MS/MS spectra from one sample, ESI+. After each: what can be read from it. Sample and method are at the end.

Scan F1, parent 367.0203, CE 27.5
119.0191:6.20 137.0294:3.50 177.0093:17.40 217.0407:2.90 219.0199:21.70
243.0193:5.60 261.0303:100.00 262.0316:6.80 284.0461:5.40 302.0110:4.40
Candidate ion formulas, none certain: C10H13ClN4O7P+ 0.16.

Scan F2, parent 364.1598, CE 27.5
85.0288:2.40 111.0444:9.80(C6H7O2+) 157.0495:100.00(C7H9O4+)
Ion C15H26NO9+, likely [M+NH4]+ of C15H22O9; structure open.

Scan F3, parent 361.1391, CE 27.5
122.0603:13.20(C7H8NO+) 140.0707:14.00(C7H10NO2+) 142.0863:47.19(C7H12NO2+) 161.0471:29.49(C9H7NO2+•) 162.0551:9.90(C9H8NO2+ (loss of C9H13NO4))
188.0341:100.00(C10H6NO3+ (loss of C8H15NO3)) 206.0448:59.62(C10H8NO4+ (loss of C8H13NO2)) 220.0604:10.30(C11H10NO4+ (loss of C7H11NO2)) 261.1231:10.70(C14H17N2O3+ (loss of C4H4O3)) 329.1129:77.10(C17H17N2O5+ (loss of CH4O))
Ion C18H21N2O6+, likely [M+H]+ of C18H20N2O6; structure open.

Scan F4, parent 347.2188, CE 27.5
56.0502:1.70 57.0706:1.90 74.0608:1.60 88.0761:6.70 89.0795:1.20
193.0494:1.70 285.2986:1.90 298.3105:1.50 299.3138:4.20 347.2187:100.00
Low-mass fragments fit 88.0761 C4H10NO+.

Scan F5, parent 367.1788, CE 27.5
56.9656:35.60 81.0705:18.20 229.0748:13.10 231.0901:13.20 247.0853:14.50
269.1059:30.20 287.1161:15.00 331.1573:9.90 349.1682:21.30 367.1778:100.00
Likely metal adduct ion.

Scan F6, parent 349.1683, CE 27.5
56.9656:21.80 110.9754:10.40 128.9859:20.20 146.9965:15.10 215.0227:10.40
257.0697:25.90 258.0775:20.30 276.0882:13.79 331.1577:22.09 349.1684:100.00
Likely metal adduct ion.

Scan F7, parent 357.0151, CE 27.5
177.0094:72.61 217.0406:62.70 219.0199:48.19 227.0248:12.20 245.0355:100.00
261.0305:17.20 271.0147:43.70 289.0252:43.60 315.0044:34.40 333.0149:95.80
Likely metal adduct ion.

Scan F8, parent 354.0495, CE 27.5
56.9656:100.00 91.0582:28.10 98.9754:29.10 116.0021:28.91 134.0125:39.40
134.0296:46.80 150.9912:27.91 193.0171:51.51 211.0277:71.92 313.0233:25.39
No annotation.

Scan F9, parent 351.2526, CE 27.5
79.0548:69.19(C6H7+) 81.0704:84.72(C6H9+) 93.0703:87.99(C7H9+) 105.0702:57.81(C8H9+) 107.0858:54.98(C8H11+)
119.0857:54.00(C9H11+) 137.0596:100.00(C8H9O2+) 147.1167:52.88(C11H15+) 259.2055:87.99(C18H27O+ (loss of C3H8O3)) 351.2526:55.91(C21H35O4+ (precursor))
Tentatively the lipid MG 18:4 (C21H34O4, [M+H]+).

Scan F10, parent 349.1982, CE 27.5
67.0549:4.40(C5H7+) 79.0549:5.70(C6H7+) 81.0705:9.20(C6H9+) 93.0703:4.70(C7H9+) 95.0859:3.70(C7H11+)
96.0814:3.90 105.0703:5.90(C8H9+) 109.0650:3.80(C7H9O+) 275.1999:7.00 349.1983:100.00(C18H30NaO5+ (precursor))
Ion C18H30NaO5+, likely [M+Na]+ of C18H30O5; structure open.

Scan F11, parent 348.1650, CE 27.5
69.0342:5.10(C4H5O+) 81.0343:4.20(C5H5O+) 85.0290:23.10(C4H5O2+) 91.0547:15.30(C7H7+) 97.0287:7.10(C5H5O2+)
119.0493:16.20(C8H7O+) 127.0390:4.90(C6H7O3+) 145.0503:4.60(C6H9O4+) 151.0753:100.00(C9H11O2+ (loss of C6H15NO6)) 169.0861:6.50(C9H13O3+ (loss of C6H13NO5))
[M+NH4]+ of C15H22O8; probably COc1cc(CCO)ccc1OC1OC(CO)C(O)C(O)C1O or a near isomer.

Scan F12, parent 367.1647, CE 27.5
94.0656:8.30(C6H8N+) 122.0602:14.00(C7H8NO+) 140.0705:12.50(C7H10NO2+) 170.0963:4.30(C12H12N+ (loss of C9H11NO4)) 197.0835:3.90
198.0912:9.20(C13H12NO+ (loss of C8H11NO3)) 200.1067:4.20(C13H14NO+ (loss of C8H9NO3)) 226.0861:100.00(C14H12NO2+ (loss of C7H11NO2)) 227.0924:4.30 228.1016:9.50(C14H14NO2+ (loss of C7H9NO2))
Ion C21H23N2O4+, likely [M+H]+ of C21H22N2O4; structure open.

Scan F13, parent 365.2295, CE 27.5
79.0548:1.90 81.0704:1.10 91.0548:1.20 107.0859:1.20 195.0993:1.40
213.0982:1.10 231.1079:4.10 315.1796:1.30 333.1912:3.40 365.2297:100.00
Low-mass fragments fit 107.0859 C8H11+, 91.0548 C7H7+, 81.0704 C6H9+, 79.0548 C6H7+. Often a marker: 91.0548 (benzyl or tropylium); isomers are possible.

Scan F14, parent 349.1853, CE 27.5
69.0342:30.00(C4H5O+) 71.0498:35.50(C4H7O+) 81.0705:78.52(C6H9+) 85.0290:84.52(C4H5O2+) 97.0289:24.00(C5H5O2+)
123.1169:43.60(C9H15+) 127.0391:26.29(C6H7O3+) 151.1116:43.31(C10H15O+ (loss of C6H14O7)) 169.1222:100.00(C10H17O2+ (loss of C6H12O6)) 187.1329:30.10(C10H19O3+ (loss of C6H10O5))
Ion C16H29O8+, likely [M+H]+ of C16H28O8; structure open.

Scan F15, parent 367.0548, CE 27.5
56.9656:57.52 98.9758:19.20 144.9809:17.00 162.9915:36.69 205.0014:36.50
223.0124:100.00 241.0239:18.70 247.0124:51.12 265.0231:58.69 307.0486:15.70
Likely calcium adduct ion: CaC11H19O11+.

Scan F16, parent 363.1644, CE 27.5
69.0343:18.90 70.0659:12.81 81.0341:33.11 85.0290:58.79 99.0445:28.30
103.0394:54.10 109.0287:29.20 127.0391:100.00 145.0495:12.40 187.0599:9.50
Low-mass fragments fit 145.0495 C6H9O4+, 127.0391 C6H7O3+, 109.0287 C6H5O2+, 103.0394 C4H7O3+, 99.0445 C5H7O2+, 85.0290 C4H5O2+.

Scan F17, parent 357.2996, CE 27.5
55.0551:58.20(C4H7+) 67.0550:64.50(C5H7+) 69.0706:100.00(C5H9+) 81.0705:75.68(C6H9+) 83.0860:56.69(C6H11+)
93.0703:62.21(C7H9+) 95.0860:82.18(C7H11+) 121.1014:84.52(C9H13+) 247.2421:61.52(C18H31+ (loss of C3H10O4)) 265.2517:57.62
Tentatively the lipid MG 18:1 (C21H40O4, [M+H]+).

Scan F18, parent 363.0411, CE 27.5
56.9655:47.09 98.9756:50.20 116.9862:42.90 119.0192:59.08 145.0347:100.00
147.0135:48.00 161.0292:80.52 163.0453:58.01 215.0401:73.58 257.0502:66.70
Unassigned.

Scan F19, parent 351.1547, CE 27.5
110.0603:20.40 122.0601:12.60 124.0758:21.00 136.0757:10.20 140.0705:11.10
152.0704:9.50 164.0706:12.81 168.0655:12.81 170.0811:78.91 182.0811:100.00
Candidate ion formulas, none certain: C17H23N2O6+ 0.73. If right, neutral C17H22N2O6, [M+H]+. If C17H23N2O6+: peaks explained: 182.0811 C9H12NO3+, 170.0811 C8H12NO3+, 168.0655 C8H10NO3+, 164.0706 C9H10NO2+, 152.0704 C8H10NO2+, 140.0705 C7H10NO2+, 136.0757 C8H10NO+, 124.0758 C7H10NO+, 122.0601 C7H8NO+, 110.0603 C6H8NO+.

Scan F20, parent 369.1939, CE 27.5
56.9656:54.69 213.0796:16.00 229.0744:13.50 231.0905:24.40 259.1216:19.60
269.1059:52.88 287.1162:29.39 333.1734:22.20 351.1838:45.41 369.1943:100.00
Likely calcium adduct ion: CaC18H33O5+.

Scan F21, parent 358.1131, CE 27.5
69.0343:15.10(C4H5O+) 81.0341:18.20(C5H5O+) 85.0290:28.71(C4H5O2+) 87.0082:11.40(C3H3O3+) 109.0288:13.90(C6H5O2+)
110.0604:100.00(C6H8NO+) 127.0391:21.80(C6H7O3+) 134.0601:16.20(C8H8NO+) 152.0706:12.30(C8H10NO2+) 159.0288:10.50(C6H7O5+ (loss of C9H13NO4))
[M+H]+ of C15H19NO9; a weak lead is Nc1ccc(OC2OC(COC(=O)CC(=O)O)C(O)C(O)C2O)cc1 or something close to it. Likely class: Organooxygen compounds.
Possible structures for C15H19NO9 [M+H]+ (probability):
- Nc1ccc(OC2OC(COC(=O)CC(=O)O)C(O)C(O)C2O)cc1 59%
- other 41%

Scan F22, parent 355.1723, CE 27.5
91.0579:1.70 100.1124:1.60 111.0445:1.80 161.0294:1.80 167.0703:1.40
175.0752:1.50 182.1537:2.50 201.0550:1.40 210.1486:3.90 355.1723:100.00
Low-mass fragments fit 111.0445 C6H7O2+, 100.1124 C6H14N+.

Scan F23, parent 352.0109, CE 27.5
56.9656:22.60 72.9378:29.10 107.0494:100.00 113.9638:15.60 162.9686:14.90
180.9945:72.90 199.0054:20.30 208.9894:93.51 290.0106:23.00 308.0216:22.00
Likely iron adduct ion: FeC13H14NO7+.

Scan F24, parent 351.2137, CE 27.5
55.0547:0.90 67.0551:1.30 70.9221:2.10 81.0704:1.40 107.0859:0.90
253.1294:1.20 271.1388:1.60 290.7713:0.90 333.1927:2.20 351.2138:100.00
Best ion formula, uncertain: C18H32NaO5+. This spectrum alone may not be enough to confirm it.

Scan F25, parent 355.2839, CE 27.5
55.0551:42.41(C4H7+) 67.0550:80.91(C5H7+) 69.0706:56.88(C5H9+) 81.0705:100.00(C6H9+) 83.0861:35.50(C6H11+)
95.0860:91.99(C7H11+) 109.1015:43.70(C8H13+) 121.1014:37.21(C9H13+) 245.2265:67.48(C18H29+ (loss of C3H10O4)) 263.2370:61.82(C18H31O+ (loss of C3H8O3))
Ion C21H39O4+, likely [M+H]+ of C21H38O4; structure open.

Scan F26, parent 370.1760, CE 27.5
103.0545:2.60 120.0809:100.00(C8H10N+) 121.0842:2.40 166.0862:9.50(C9H12NO2+) 177.1022:36.79(C10H13N2O+ (loss of C10H11NO3))
205.0971:5.30(C11H13N2O2+ (loss of C9H11NO2))
[M+H]+ of C20H23N3O4; a weak lead is Gly-Phe-Phe, NCC(=O)NC(Cc1ccccc1)C(=O)NC(Cc1ccccc1)C(=O)O or something close to it.
Possible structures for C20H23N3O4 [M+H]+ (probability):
- Gly-Phe-Phe, NCC(=O)NC(Cc1ccccc1)C(=O)NC(Cc1ccccc1)C(=O)O 63%
- Phe-Gly-Phe, NC(Cc1ccccc1)C(=O)NCC(=O)NC(Cc1ccccc1)C(=O)O 5%
- other 32%

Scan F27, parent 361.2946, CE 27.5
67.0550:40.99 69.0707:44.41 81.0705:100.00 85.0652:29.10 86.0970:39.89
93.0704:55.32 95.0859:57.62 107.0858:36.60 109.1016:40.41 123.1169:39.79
Low-mass fragments fit 123.1169 C9H15+, 109.1016 C8H13+, 107.0858 C8H11+, 95.0859 C7H11+, 93.0704 C7H9+, 86.0970 C5H12N+, 85.0652 C5H9O+, 81.0705 C6H9+. Often a marker: 86.0970 (leucine or isoleucine immonium); isomers are possible.

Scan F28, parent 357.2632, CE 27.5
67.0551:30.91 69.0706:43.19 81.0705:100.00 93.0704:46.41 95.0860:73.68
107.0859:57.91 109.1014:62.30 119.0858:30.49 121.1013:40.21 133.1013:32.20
Low-mass fragments fit 133.1013 C10H13+, 121.1013 C9H13+, 119.0858 C9H11+, 109.1014 C8H13+, 107.0859 C8H11+, 95.0860 C7H11+, 93.0704 C7H9+, 81.0705 C6H9+.

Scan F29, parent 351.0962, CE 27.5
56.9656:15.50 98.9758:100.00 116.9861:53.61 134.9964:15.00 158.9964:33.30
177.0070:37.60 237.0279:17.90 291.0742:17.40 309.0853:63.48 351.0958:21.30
Likely calcium adduct ion: CaC12H23O9+.

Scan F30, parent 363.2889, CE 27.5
67.0550:6.00(C5H7+) 69.0706:9.90(C5H9+) 81.0705:11.00(C6H9+) 93.0704:5.90(C7H9+) 95.0860:8.50(C7H11+)
109.0650:7.50(C7H9O+) 123.0806:56.69(C8H11O+) 179.1431:11.90(C12H19O+ (loss of C11H20O2)) 307.2270:8.20(C19H31O3+ (loss of C4H8)) 363.2888:100.00(C23H39O3+ (precursor))
[M+H]+ of C23H38O3; a weak lead is methyl 11-(3,4-dimethyl-5-pentylfuran-2-yl)undec-10-enoate, CCCCCc1oc(C=CCCCCCCCCC(=O)OC)c(C)c1C or something close to it.
Possible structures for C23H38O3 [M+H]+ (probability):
- methyl 11-(3,4-dimethyl-5-pentylfuran-2-yl)undec-10-enoate, CCCCCc1oc(C=CCCCCCCCCC(=O)OC)c(C)c1C 54%
- other 46%

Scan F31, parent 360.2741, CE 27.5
55.0550:62.30(C4H7+) 71.0498:57.96(C4H7O+) 81.0703:71.29(C6H9+) 107.0860:55.37(C8H11+) 121.1016:64.60(C9H13+)
153.1281:45.12(C10H17O+) 173.1175:84.08(C9H17O3+ (loss of C10H21NO2)) 178.0622:60.79 275.2001:73.83(C18H27O2+ (loss of CH11NO3)) 331.0444:100.00
Best ion formula, uncertain: C19H38NO5+.

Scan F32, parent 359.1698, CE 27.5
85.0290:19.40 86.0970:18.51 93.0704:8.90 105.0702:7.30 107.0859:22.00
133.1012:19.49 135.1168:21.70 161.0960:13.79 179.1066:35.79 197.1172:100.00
Mass differences fit C6H10O5 to 197.1172, C6H12O6 to 179.1066. Low-mass fragments fit 135.1168 C10H15+, 133.1012 C10H13+, 107.0859 C8H11+, 105.0702 C8H9+, 93.0704 C7H9+, 86.0970 C5H12N+, 85.0290 C4H5O2+. Often a marker: 86.0970 (leucine or isoleucine immonium); isomers are possible.

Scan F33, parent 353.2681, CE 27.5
67.0550:97.22(C5H7+) 79.0549:39.31(C6H7+) 81.0704:100.00(C6H9+) 93.0703:54.10(C7H9+) 95.0860:82.71(C7H11+)
107.0858:37.40(C8H11+) 109.1014:35.40(C8H13+) 121.1013:29.10(C9H13+) 135.1167:25.10(C10H15+) 261.2211:78.52(C18H29O+ (loss of C3H8O3))
Tentatively the lipid MG 18:3 (C21H36O4, [M+H]+).

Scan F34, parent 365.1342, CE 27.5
203.0814:21.90(C11H11N2O2+ (loss of C6H10O5)) 217.0975:17.80(C12H13N2O2+ (loss of C5H8O5)) 227.0815:17.50(C13H11N2O2+ (loss of C4H10O5)) 245.0921:58.98(C13H13N2O3+ (loss of C4H8O4)) 263.1025:32.10(C13H15N2O4+ (loss of C4H6O3))
287.1023:24.30(C15H15N2O4+ (loss of C2H6O3)) 305.1129:100.00(C15H17N2O5+ (loss of C2H4O2)) 323.1233:27.91(C15H19N2O6+ (loss of C2H2O)) 333.1079:21.40(C16H17N2O6+ (loss of CH4O)) 365.1341:97.22(C17H21N2O7+ (precursor))
Ion C17H21N2O7+, likely [M+H]+ of C17H20N2O7; structure open.

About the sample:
Organism listed for the study: Opuntia dillenii
Instrument: Q Exactive
Study: Reference metabolome of Opuntia dillenii, several tissues, redundant spectra removed
